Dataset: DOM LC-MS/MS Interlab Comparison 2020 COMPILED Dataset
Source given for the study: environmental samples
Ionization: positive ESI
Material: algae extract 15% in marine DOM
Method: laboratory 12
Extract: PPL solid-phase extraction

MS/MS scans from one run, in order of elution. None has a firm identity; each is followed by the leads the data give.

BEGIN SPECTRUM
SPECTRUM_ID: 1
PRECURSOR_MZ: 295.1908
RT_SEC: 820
- 57.0709 = 38 C4H9+
- 67.0552 = 27 C5H7+
- 69.0708 = 53 C5H9+
- 74.0609 = 37
- 81.0707 = 37 C6H9+
- 83.0864 = 37 C6H11+
- 93.0707 = 26 C7H9+
- 95.0862 = 62 C7H11+
- 97.0655 = 36 C6H9O+
- 99.0447 = 39 C5H7O2+
- 107.0861 = 42 C8H11+
- 109.0654 = 32 C7H9O+
- 109.1017 = 97 C8H13+
- 111.0810 = 25 C7H11O+
- 113.0602 = 26 C6H9O2+
- 119.0861 = 32 C9H11+
- 121.1016 = 38
- 123.0421 = 21
- 123.0808 = 100
- 123.1171 = 38 C9H15+
- 127.1121 = 21 C8H15O+
- 133.1014 = 22
- 135.1171 = 34 C10H15+
- 137.0963 = 47 C9H13O+
- 149.1328 = 45 C11H17+
- 179.1065 = 24 C11H15O2+
- 237.1101 = 39
- 277.2168 = 22
END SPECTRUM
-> Ion C17H27O4+, likely [M+H]+ of C17H26O4; structure open.

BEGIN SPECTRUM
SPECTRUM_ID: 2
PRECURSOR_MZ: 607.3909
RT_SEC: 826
- 55.0552 = 6 C4H7+
- 57.0709 = 22 C4H9+
- 69.0708 = 15 C5H9+
- 81.0707 = 9 C6H9+
- 83.0863 = 11 C6H11+
- 93.0706 = 6 C7H9+
- 95.0862 = 15 C7H11+
- 97.0652 = 14 C6H9O+
- 97.1019 = 8 C7H13+
- 99.0445 = 10
- 101.0602 = 7
- 107.0861 = 7 C8H11+
- 109.1016 = 20 C8H13+
- 111.0809 = 6 C7H11O+
- 113.0601 = 8
- 121.1015 = 8
- 123.0807 = 15
- 123.1171 = 12 C9H15+
- 137.0959 = 7 C9H13O+
- 327.0777 = 28
- 383.1406 = 45 C22H24O4P+
- 439.2034 = 66 C26H32O4P+
- 440.2069 = 9
- 495.2660 = 100 C30H40O4P+
- 496.2686 = 20
- 551.3290 = 47 C34H48O4P+ (loss of C4H8)
- 552.3320 = 10
- 607.3897 = 12 C38H56O4P+ precursor
END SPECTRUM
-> Ion C38H56O4P+, likely [M+H]+ of C38H55O4P; structure open. Likely class: Organic phosphoric acids and derivatives.
Chance of each structure for C38H55O4P [M+H]+: 20% CC(C)(C)c1ccc(OP(=O)(Oc2ccc(C(C)(C)C)cc2C(C)(C)C)Oc2ccc(C(C)(C)C)cc2C(C)(C)C)cc1 (in silico) | 80% other

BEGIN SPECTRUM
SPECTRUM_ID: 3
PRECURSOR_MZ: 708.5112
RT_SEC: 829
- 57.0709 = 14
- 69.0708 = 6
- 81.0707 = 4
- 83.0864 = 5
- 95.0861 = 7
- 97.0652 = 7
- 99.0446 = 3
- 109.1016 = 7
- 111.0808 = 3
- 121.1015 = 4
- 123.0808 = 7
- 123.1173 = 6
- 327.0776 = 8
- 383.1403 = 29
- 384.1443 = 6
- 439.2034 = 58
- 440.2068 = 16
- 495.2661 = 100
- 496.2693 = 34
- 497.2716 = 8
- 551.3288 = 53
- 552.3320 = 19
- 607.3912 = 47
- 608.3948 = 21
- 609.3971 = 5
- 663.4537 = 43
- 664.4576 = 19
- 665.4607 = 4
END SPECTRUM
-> Precursor loses C2H7N to 663.4537. Fragments with one fitting formula: 123.1173 C9H15+, 109.1016 C8H13+, 97.0652 C6H9O+, 95.0861 C7H11+.

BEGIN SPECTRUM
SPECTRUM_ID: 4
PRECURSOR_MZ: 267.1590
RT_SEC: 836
- 69.0707 = 18 C5H9+
- 81.0705 = 16 C6H9+
- 83.0862 = 16 C6H11+
- 85.0654 = 12 C5H9O+
- 95.0860 = 24 C7H11+
- 97.0653 = 14 C6H9O+
- 98.9846 = 100
- 107.0859 = 18 C8H11+
- 109.0651 = 33 C7H9O+
- 109.1015 = 31 C8H13+
- 111.0442 = 12 C6H7O2+
- 111.0808 = 16 C7H11O+
- 113.0599 = 21 C6H9O2+
- 119.0858 = 14 C9H11+
- 121.1013 = 31
- 123.0806 = 67
- 123.1168 = 15 C9H15+
- 133.1011 = 12
- 135.0803 = 12 C9H11O+
- 137.0961 = 16 C9H13O+
- 139.0753 = 12 C8H11O2+
- 149.0960 = 12 C10H13O+
- 161.1326 = 11 C12H17+
- 163.1116 = 16 C11H15O+
- 169.0858 = 24 C9H13O3+ (loss of C6H10O)
- 189.1271 = 12 C13H17O+ (loss of C2H6O3)
- 209.1169 = 40 C12H17O3+ (loss of C3H6O)
- 267.1564 = 18
END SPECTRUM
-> The ion is C15H23O4+.

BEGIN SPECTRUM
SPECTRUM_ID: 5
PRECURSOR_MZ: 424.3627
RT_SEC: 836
- 57.0708 = 11 C4H9+
- 69.0707 = 17 C5H9+
- 71.0863 = 9 C5H11+
- 81.0705 = 9 C6H9+
- 83.0862 = 14 C6H11+
- 89.0602 = 100
- 95.0860 = 18 C7H11+
- 97.0652 = 14 C6H9O+
- 97.1016 = 9 C7H13+
- 99.0444 = 8 C5H7O2+
- 101.0601 = 7 C5H9O2+
- 107.0858 = 8 C8H11+
- 109.0649 = 7 C7H9O+
- 109.1015 = 28 C8H13+
- 111.0806 = 9 C7H11O+
- 111.1170 = 7 C8H15+
- 113.0600 = 8 C6H9O2+
- 121.1012 = 11
- 123.0418 = 7
- 123.0806 = 17
- 123.1169 = 16 C9H15+
- 133.0859 = 59
- 135.1167 = 6 C10H15+
- 137.0960 = 11 C9H13O+
- 137.1320 = 7 C10H17+
- 151.1481 = 8 C11H19+
- 177.1122 = 10
- 239.1485 = 60
END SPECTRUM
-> Likely Laureth-5, CCCCCCCCCCCCOCCOCCOCCOCCOCCO or a close isomer (C22H46O6, [M+NH4]+).
Chance of each structure for C22H46O6 [M+NH4]+: 18% Laureth-5, CCCCCCCCCCCCOCCOCCOCCOCCOCCO | 8% CCCCCCCCCCC(C)OCCOCCOCCOCCOCCO | 5% CCCCCCCCCC(CC)OCCOCCOCCOCCOCCO | 69% other

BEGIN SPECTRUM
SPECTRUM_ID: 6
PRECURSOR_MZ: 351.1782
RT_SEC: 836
- 57.0707 = 21 C4H9+
- 69.0707 = 52 C5H9+
- 81.0705 = 37 C6H9+
- 83.0861 = 37 C6H11+
- 85.0654 = 21 C5H9O+
- 89.0602 = 23 C4H9O2+
- 95.0860 = 68 C7H11+
- 97.0653 = 43 C6H9O+
- 97.1015 = 24 C7H13+
- 99.0445 = 29 C5H7O2+
- 107.0859 = 32 C8H11+
- 109.0650 = 27 C7H9O+
- 109.1015 = 95 C8H13+
- 111.0808 = 23 C7H11O+
- 113.0600 = 26 C6H9O2+
- 119.0856 = 22 C9H11+
- 121.1013 = 43
- 123.0806 = 100
- 123.1169 = 50 C9H15+
- 125.0961 = 21 C8H13O+
- 135.1169 = 21 C10H15+
- 137.0960 = 39 C9H13O+
- 139.0752 = 19 C8H11O2+
- 151.0967 = 24 C6H15O4+
- 151.1482 = 19 C11H19+
- 235.0936 = 24
- 293.1358 = 55 C14H22NaO5+ (loss of C3H6O)
- 351.1787 = 95 C17H28NaO6+ precursor
END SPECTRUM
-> Ion formula probably C17H28NaO6+. Another ion of the same compound would help confirm this.

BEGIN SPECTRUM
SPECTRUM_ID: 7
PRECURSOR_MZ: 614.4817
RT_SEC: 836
- 55.0551 = 6 C4H7+
- 57.0708 = 10 C4H9+
- 69.0706 = 14 C5H9+
- 71.0864 = 8 C5H11+
- 81.0706 = 8 C6H9+
- 83.0861 = 12 C6H11+
- 85.1018 = 5 C6H13+
- 87.0447 = 7 C4H7O2+
- 89.0603 = 100 C4H9O2+
- 95.0859 = 15 C7H11+
- 97.0652 = 9 C6H9O+
- 97.1015 = 7 C7H13+
- 99.0446 = 7 C5H7O2+
- 99.0808 = 6 C6H11O+
- 101.0602 = 6 C5H9O2+
- 107.0859 = 6 C8H11+
- 109.1014 = 20 C8H13+
- 111.1168 = 6 C8H15+
- 113.0601 = 6 C6H9O2+
- 121.1013 = 8
- 123.0806 = 16
- 123.1169 = 12 C9H15+
- 125.0961 = 6 C8H13O+
- 133.0859 = 67
- 137.1321 = 5 C10H17+
- 149.1325 = 6 C11H17+
- 177.1123 = 19 C8H17O4+
- 415.2530 = 23
END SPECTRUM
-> Ion formula probably C31H68NO10+. A better scan would help confirm this.
Chance of each structure for C31H64O10 [M+NH4]+: 19% CCCCCCCCCCCCCOCCOCCOCCOCCOCCOCCOCCOCCOCCO | 81% other

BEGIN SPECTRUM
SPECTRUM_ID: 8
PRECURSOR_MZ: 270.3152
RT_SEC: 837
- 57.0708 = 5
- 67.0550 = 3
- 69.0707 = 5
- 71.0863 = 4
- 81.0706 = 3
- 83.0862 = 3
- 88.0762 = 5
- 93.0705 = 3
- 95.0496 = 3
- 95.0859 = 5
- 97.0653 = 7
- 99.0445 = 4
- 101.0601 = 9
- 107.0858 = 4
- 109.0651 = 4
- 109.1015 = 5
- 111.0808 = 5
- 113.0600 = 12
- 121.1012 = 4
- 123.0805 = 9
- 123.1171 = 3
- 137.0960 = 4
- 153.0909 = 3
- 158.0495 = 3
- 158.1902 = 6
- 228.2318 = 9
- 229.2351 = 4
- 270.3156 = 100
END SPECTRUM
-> Ion formula probably C18H40N+. This spectrum alone may not be enough to confirm it.

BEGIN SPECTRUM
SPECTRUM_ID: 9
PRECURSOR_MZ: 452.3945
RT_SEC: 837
- 55.0552 = 6 C4H7+
- 57.0708 = 10 C4H9+
- 69.0706 = 15 C5H9+
- 71.0862 = 7 C5H11+
- 81.0705 = 9 C6H9+
- 83.0862 = 12 C6H11+
- 89.0603 = 100
- 95.0860 = 17 C7H11+
- 97.0653 = 12 C6H9O+
- 97.1016 = 8 C7H13+
- 99.0445 = 9 C5H7O2+
- 99.0808 = 5 C6H11O+
- 101.0600 = 7 C5H9O2+
- 107.0704 = 5 C4H11O3+
- 107.0857 = 6 C8H11+
- 109.0651 = 7 C7H9O+
- 109.1015 = 18 C8H13+
- 111.0808 = 6 C7H11O+
- 111.1171 = 6 C8H15+
- 113.0600 = 7 C6H9O2+
- 121.1012 = 8
- 123.0806 = 14
- 123.1170 = 14 C9H15+
- 133.0859 = 64
- 137.0960 = 7 C9H13O+
- 151.0965 = 6 C6H15O4+
- 177.1121 = 9
- 239.1486 = 67
END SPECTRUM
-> Ion formula probably C24H54NO6+. A better scan would help confirm this.
Chance of each structure for C24H50O6 [M+NH4]+: 25% CCCCCCCCCCCCCCOCCOCCOCCOCCOCCO | 75% other

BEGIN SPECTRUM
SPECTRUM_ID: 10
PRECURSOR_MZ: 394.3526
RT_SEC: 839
- 55.0552 = 8 C4H7+
- 57.0708 = 12 C4H9+
- 69.0707 = 21 C5H9+
- 71.0864 = 11 C5H11+
- 81.0705 = 14 C6H9+
- 83.0862 = 18 C6H11+
- 89.0603 = 100
- 95.0860 = 23 C7H11+
- 97.0653 = 15 C6H9O+
- 97.1017 = 12 C7H13+
- 99.0445 = 11 C5H7O2+
- 107.0706 = 11 C4H11O3+
- 107.0859 = 13 C8H11+
- 109.0652 = 11 C7H9O+
- 109.1015 = 36 C8H13+
- 111.0806 = 10 C7H11O+
- 111.1172 = 9 C8H15+
- 113.0600 = 11 C6H9O2+
- 121.1014 = 14
- 123.0807 = 30
- 123.1170 = 22 C9H15+
- 133.0859 = 47
- 135.1168 = 8 C10H15+
- 137.0962 = 11 C9H13O+
- 149.1325 = 8 C11H17+
- 151.0964 = 8 C6H15O4+
- 177.1122 = 9
- 195.1226 = 93 C8H19O5+
END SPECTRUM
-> Ion C21H48NO5+, likely [M+NH4]+ of C21H44O5; structure open. Likely class: Organooxygen compounds. A better scan would help confirm this.
Chance of each structure for C21H44O5 [M+NH4]+: 12% 2-[2-[2-(2-tridecoxyethoxy)ethoxy]ethoxy]ethanol, CCCCCCCCCCCCCOCCOCCOCCOCCO | 6% 2-[2-[2-(2-tridecan-7-yloxyethoxy)ethoxy]ethoxy]ethanol, CCCCCCC(CCCCCC)OCCOCCOCCOCCO | 4% CCCCCCCCCCCC(C)OCCOCCOCCOCCO (in silico) | 78% other

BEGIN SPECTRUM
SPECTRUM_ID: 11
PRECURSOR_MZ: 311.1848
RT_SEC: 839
- 67.0550 = 30 C5H7+
- 69.0706 = 66 C5H9+
- 73.0292 = 36 C3H5O2+
- 81.0705 = 42 C6H9+
- 83.0861 = 57 C6H11+
- 89.0603 = 25
- 93.0704 = 30 C7H9+
- 95.0497 = 25 C6H7O+
- 95.0860 = 70 C7H11+
- 97.0653 = 66 C6H9O+
- 97.1016 = 23 C7H13+
- 99.0446 = 45 C5H7O2+
- 101.0602 = 31 C5H9O2+
- 107.0859 = 52 C8H11+
- 109.0652 = 30 C7H9O+
- 109.1015 = 98 C8H13+
- 111.0807 = 41 C7H11O+
- 113.0600 = 47 C6H9O2+
- 121.1013 = 48
- 123.0806 = 100
- 123.1169 = 49 C9H15+
- 125.0963 = 38 C8H13O+
- 135.1167 = 25 C10H15+
- 137.0961 = 51 C9H13O+
- 139.0753 = 29 C8H11O2+
- 237.1098 = 37
- 270.2786 = 33
- 311.1841 = 36 C17H27O5+ precursor
END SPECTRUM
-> Ion formula probably C17H27O5+. Another ion of the same compound would help confirm this.

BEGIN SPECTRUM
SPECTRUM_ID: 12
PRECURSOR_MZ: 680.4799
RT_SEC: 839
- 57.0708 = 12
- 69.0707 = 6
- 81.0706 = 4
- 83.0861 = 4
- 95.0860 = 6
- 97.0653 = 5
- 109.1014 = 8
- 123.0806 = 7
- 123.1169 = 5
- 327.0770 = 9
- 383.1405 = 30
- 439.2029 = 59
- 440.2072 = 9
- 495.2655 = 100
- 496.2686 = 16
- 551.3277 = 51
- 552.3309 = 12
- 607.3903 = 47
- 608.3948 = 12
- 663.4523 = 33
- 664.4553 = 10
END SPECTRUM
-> [M+NH4]+ of C42H63O4P, probably Tris(2,4-di-tert-butylphenyl)phosphate, CC(C)(C)c1ccc(OP(=O)(Oc2ccc(C(C)(C)C)cc2C(C)(C)C)Oc2ccc(C(C)(C)C)cc2C(C)(C)C)c(C(C)(C)C)c1.

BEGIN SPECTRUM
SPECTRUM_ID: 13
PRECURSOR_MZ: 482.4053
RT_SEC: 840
- 57.0708 = 6 C4H9+
- 69.0706 = 7 C5H9+
- 71.0863 = 6 C5H11+
- 81.0706 = 5 C6H9+
- 83.0862 = 4 C6H11+
- 89.0603 = 100
- 95.0861 = 7 C7H11+
- 97.0652 = 5 C6H9O+
- 107.0705 = 4
- 107.0858 = 3
- 109.1016 = 9 C8H13+
- 121.1012 = 4
- 123.0418 = 4
- 123.0805 = 6
- 123.1171 = 5 C9H15+
- 133.0859 = 58
- 177.1121 = 17
- 195.1223 = 3
- 239.1478 = 5
- 283.1749 = 50
- 284.1781 = 4
END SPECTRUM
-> Ion C25H56NO7+, likely [M+NH4]+ of C25H52O7; structure open. Likely class: Organooxygen compounds.
Chance of each structure for C25H52O7 [M+NH4]+: 28% CCCCCCCCCCCCCOCCOCCOCCOCCOCCOCCO | 6% CCCCCCCCCCCC(C)OCCOCCOCCOCCOCCOCCO (in silico) | 66% other

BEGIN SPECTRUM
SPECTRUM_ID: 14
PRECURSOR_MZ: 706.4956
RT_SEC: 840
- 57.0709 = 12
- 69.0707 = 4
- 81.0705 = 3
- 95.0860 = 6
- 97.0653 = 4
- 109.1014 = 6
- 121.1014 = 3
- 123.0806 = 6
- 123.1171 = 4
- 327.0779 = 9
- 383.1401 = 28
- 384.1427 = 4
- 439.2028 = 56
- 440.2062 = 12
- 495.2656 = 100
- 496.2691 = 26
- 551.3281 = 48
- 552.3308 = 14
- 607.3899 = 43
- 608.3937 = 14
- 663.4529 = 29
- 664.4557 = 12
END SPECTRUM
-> Fragments with one fitting formula: 109.1014 C8H13+, 95.0860 C7H11+.

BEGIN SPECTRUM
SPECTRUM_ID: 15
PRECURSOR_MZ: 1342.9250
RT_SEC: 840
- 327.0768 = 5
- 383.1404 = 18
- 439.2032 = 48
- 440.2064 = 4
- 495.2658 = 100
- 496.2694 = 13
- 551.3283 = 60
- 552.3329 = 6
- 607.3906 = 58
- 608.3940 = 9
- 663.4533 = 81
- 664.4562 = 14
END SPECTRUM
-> The ion is C84H130NO8P2+. Another ion of the same compound would help confirm this. Some main peaks are unassigned, so the spectrum may be mixed.

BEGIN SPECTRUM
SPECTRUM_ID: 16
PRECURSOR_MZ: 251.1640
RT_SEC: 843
- 59.0501 = 24 C3H7O+
- 69.0707 = 26 C5H9+
- 83.0863 = 28 C6H11+
- 95.0861 = 32 C7H11+
- 97.0653 = 30 C6H9O+
- 107.0860 = 32 C8H11+
- 109.0651 = 26 C7H9O+
- 109.1016 = 39 C8H13+
- 111.0443 = 34 C6H7O2+
- 113.0600 = 29 C6H9O2+
- 119.0856 = 29 C9H11+
- 121.1014 = 44
- 123.0806 = 100
- 123.1169 = 30 C9H15+
- 125.0600 = 30 C7H9O2+
- 133.1013 = 21
- 137.0961 = 25 C9H13O+
- 147.1168 = 29 C11H15+
- 149.0963 = 20 C10H13O+
- 159.1168 = 22 C12H15+ (loss of C3H8O3)
- 163.1118 = 23 C11H15O+ (loss of C4H8O2)
- 167.1066 = 33 C10H15O2+ (loss of C5H8O)
- 175.1116 = 23 C12H15O+ (loss of C3H8O2)
- 191.1428 = 30 C13H19O+ (loss of C2H4O2)
- 193.0839 = 59
- 193.1222 = 26 C12H17O2+ (loss of C3H6O)
- 233.1536 = 29 C15H21O2+ (loss of H2O)
- 251.1644 = 48 C15H23O3+ precursor
END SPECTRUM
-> Ion C15H23O3+, likely [M+H]+ of C15H22O3; structure open.

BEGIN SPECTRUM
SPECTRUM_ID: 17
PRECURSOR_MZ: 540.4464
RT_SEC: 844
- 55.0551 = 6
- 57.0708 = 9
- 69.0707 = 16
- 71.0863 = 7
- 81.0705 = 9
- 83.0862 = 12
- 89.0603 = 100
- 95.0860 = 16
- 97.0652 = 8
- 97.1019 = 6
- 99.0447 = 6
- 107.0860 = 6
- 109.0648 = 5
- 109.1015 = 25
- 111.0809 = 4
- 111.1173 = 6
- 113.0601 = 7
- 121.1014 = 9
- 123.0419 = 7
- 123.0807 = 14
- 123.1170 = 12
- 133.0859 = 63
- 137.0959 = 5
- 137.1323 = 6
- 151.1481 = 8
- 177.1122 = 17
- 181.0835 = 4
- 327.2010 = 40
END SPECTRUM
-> Fragments with one fitting formula: 151.1481 C11H19+, 137.1323 C10H17+, 123.1170 C9H15+, 113.0601 C6H9O2+, 111.1173 C8H15+, 109.1015 C8H13+, 109.0648 C7H9O+, 107.0860 C8H11+, 99.0447 C5H7O2+, 97.1019 C7H13+, 97.0652 C6H9O+, 95.0860 C7H11+, 89.0603 C4H9O2+, 83.0862 C6H11+, 81.0705 C6H9+, 71.0863 C5H11+, 69.0707 C5H9+. Commonly read as 89.0603 (polyethylene glycol unit), though other structures fit.

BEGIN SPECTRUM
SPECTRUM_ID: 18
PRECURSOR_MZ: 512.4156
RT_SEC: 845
- 57.0708 = 8 C4H9+
- 69.0707 = 9 C5H9+
- 71.0864 = 7 C5H11+
- 81.0706 = 7 C6H9+
- 83.0864 = 8 C6H11+
- 87.0446 = 4
- 89.0603 = 100 C4H9O2+
- 95.0862 = 12 C7H11+
- 97.0653 = 8 C6H9O+
- 97.1016 = 4 C7H13+
- 99.0447 = 5 C5H7O2+
- 107.0704 = 4
- 107.0859 = 7 C8H11+
- 109.0649 = 5 C7H9O+
- 109.1015 = 15 C8H13+
- 111.0809 = 4 C7H11O+
- 113.0601 = 6 C6H9O2+
- 121.1015 = 6
- 123.0420 = 5
- 123.0806 = 13
- 123.1170 = 9 C9H15+
- 133.0860 = 64
- 137.0958 = 4 C9H13O+
- 177.1121 = 19 C8H17O4+
- 239.1476 = 4
- 283.1748 = 5
- 327.2010 = 38
- 328.2030 = 4
END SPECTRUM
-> Ion C26H58NO8+, likely [M+NH4]+ of C26H54O8; structure open.
Chance of each structure for C26H54O8 [M+NH4]+: 30% Dodecylheptaglycol, CCCCCCCCCCCCOCCOCCOCCOCCOCCOCCOCCO | 5% CCCCCCCCCCC(C)OCCOCCOCCOCCOCCOCCOCCO (in silico) | 65% other

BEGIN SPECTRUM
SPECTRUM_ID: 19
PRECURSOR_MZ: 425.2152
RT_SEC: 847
- 57.0708 = 14 C4H9+
- 69.0707 = 17 C5H9+
- 71.0863 = 9 C5H11+
- 81.0706 = 10 C6H9+
- 83.0861 = 11 C6H11+
- 89.0603 = 100 C4H9O2+
- 93.0703 = 8 C7H9+
- 95.0861 = 21 C7H11+
- 97.0652 = 19 C6H9O+
- 99.0444 = 9 C5H7O2+
- 101.0601 = 10 C5H9O2+
- 107.0859 = 11 C8H11+
- 109.0650 = 9 C7H9O+
- 109.1016 = 25 C8H13+
- 111.0807 = 10 C7H11O+
- 113.0600 = 10 C6H9O2+
- 121.1013 = 15
- 123.0417 = 11 C5H8NaO2+
- 123.0805 = 27
- 123.1169 = 16 C9H15+
- 133.0859 = 60
- 137.0960 = 13 C9H13O+
- 139.0748 = 7 C8H11O2+
- 177.1121 = 10 C8H17O4+
- 237.1094 = 8
- 239.1485 = 51
- 240.1515 = 10
- 425.2103 = 21
END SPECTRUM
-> Ion formula probably C20H34NaO8+. Another ion of the same compound would help confirm this.
